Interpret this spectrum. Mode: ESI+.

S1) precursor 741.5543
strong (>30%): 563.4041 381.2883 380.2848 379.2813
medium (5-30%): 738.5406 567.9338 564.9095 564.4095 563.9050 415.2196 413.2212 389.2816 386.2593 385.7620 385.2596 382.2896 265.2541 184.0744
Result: Ion formula probably C41H78N2O7P+. Another ion of the same compound would help confirm this. Confidence 0.63. Observed at 602 s.
Annotated peaks: 413.2212 = C20H34N2O5P+; 381.2883 = C18H42N2O4P+; 265.2541 = C18H33O+; 184.0744 = C5H15NO4P+

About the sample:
Source: Mus musculus
Instrument: maXis
Preparation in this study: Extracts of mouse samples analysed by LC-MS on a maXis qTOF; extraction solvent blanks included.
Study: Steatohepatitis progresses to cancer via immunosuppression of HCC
